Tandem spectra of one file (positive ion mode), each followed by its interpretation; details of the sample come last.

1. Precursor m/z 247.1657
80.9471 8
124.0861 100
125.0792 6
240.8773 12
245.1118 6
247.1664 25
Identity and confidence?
Best ion formula, uncertain: C12H19N6+. This scan alone may not settle the call. Estimated probability 0.90. Retention 14.1 min.
Assigned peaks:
- 124.0861 = C6H10N3+
- 247.1664 = C12H19N6+ (precursor)

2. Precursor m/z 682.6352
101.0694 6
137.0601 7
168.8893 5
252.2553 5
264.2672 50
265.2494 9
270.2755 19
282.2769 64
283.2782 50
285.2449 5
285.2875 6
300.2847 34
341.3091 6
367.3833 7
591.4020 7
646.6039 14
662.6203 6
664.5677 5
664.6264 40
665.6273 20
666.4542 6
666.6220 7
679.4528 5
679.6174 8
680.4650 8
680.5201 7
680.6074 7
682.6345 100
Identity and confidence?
Likely formula C42H83NO5 ([M+H]+, ion C42H84NO5+). Class: Sphingolipids. Estimated probability 0.84. Retention 13.6 min.
Assigned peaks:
- 137.0601 = C8H9O2+
- 264.2672 = C18H34N+
- 265.2494 = C18H33O+
- 282.2769 = C18H36NO+
- 664.6264 = C42H82NO4+ (loss of H2O)
- 682.6345 = C42H84NO5+ (precursor)

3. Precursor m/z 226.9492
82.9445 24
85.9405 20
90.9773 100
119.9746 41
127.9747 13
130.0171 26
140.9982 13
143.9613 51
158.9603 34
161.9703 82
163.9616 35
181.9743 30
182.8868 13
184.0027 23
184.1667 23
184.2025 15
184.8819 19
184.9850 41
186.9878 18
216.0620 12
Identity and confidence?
Reads as inorganic or metal-containing ion. This scan alone may not settle the call. Estimated probability 0.74. Retention 13.8 min.

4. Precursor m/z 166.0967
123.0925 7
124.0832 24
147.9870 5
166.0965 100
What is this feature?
Composition C8H12N3O+; not identified further. This scan alone may not settle the call. Retention 14.1 min.

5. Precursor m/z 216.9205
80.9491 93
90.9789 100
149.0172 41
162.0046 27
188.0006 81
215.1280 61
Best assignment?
Reads as salt cluster ion (C2O2ClF3Na3+). This scan alone may not settle the call. Estimated probability 0.95. Retention 14.0 min.

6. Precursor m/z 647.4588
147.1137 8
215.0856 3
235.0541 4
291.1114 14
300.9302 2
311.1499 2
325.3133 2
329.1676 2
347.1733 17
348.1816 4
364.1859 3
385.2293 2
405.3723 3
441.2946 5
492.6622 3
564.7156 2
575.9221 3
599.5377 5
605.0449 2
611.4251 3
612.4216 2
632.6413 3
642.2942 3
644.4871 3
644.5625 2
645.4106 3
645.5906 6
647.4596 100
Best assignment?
Tentatively Irgafos 168, CC(C)(C)c1ccc(OP(Oc2ccc(C(C)(C)C)cc2C(C)(C)C)Oc2ccc(C(C)(C)C)cc2C(C)(C)C)c(C(C)(C)C)c1 or a related isomer (C42H63O3P, [M+H]+). Retention 13.8 min.

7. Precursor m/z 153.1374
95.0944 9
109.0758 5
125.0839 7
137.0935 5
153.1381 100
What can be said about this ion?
Best ion formula, uncertain: C9H17N2+. This scan alone may not settle the call. Retention 14.0 min.

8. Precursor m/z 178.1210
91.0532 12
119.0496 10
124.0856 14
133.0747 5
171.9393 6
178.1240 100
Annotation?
Composition C11H16NO+; not identified further. This scan alone may not settle the call. Retention 13.9 min.

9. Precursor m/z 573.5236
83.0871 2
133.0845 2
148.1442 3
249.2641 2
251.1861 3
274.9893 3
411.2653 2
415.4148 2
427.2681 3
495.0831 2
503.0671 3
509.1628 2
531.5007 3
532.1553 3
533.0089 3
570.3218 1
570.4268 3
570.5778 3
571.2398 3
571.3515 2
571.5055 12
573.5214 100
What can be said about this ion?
Best ion formula, uncertain: C36H70NaO3+. This ion alone may not settle the call. Retention 13.6 min.

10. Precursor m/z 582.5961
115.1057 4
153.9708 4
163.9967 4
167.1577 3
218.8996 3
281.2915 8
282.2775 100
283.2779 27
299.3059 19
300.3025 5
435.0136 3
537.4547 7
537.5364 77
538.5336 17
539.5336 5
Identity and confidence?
Likely N-[2-(hexadecanoylamino)ethyl]octadecanamide, CCCCCCCCCCCCCCCCCC(=O)NCCNC(=O)CCCCCCCCCCCCCCC or a close isomer (C36H72N2O2, [M+NH4]+). Estimated probability 0.72. Retention 14.4 min.
Chance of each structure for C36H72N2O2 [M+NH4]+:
- N-[2-(hexadecanoylamino)ethyl]octadecanamide, CCCCCCCCCCCCCCCCCC(=O)NCCNC(=O)CCCCCCCCCCCCCCC, p=72%
- not listed, p=28%
Assigned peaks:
- 282.2775 = C18H36NO+
- 299.3059 = C18H39N2O+
- 300.3025 = C17H38N3O+
- 537.5364 = C34H69N2O2+ (loss of C2H7N)
- 538.5336 = C33H68N3O2+ (loss of C3H8)

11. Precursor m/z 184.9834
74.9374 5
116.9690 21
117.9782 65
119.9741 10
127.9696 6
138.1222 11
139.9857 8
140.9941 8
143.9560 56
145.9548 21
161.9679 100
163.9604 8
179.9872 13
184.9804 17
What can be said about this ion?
Reads as inorganic or metal-containing ion. Estimated probability 0.80. Retention 14.0 min.

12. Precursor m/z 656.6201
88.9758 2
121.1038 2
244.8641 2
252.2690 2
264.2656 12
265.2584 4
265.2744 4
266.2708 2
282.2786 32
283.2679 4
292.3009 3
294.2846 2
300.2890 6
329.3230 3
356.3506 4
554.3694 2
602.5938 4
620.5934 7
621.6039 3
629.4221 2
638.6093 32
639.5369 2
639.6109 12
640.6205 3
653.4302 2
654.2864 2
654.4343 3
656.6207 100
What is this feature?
Likely formula C40H81NO5 ([M+H]+, ion C40H82NO5+). Estimated probability 0.90. Retention 13.6 min.
Assigned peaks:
- 252.2690 = C17H34N+
- 264.2656 = C18H34N+
- 282.2786 = C18H36NO+
- 292.3009 = C20H38N+
- 300.2890 = C18H38NO2+
- 329.3230 = C24H41+
- 356.3506 = C22H46NO2+
- 620.5934 = C40H78NO3+ (loss of 2 H2O)
- 638.6093 = C40H80NO4+ (loss of H2O)
- 656.6207 = C40H82NO5+ (precursor)

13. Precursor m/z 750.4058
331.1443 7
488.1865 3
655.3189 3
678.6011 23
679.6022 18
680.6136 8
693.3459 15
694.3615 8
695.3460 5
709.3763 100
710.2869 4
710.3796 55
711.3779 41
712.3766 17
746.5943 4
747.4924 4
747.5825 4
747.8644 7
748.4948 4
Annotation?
Formula candidates: C39H60NO13+ (56% of fragment height). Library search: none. Retention 13.7 min.

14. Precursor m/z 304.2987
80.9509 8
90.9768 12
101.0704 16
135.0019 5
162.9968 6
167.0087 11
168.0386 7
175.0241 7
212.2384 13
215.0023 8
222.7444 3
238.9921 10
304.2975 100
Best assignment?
Composition C21H38N+; not identified further. This scan alone may not settle the call. Retention 14.4 min.

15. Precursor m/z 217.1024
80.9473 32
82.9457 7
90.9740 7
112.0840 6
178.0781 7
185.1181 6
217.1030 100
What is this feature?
Reads as inorganic or metal-containing ion. This scan alone may not settle the call. Estimated probability 0.69. Retention 14.0 min.

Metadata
MS platform: maXis
Run type: blank
Title: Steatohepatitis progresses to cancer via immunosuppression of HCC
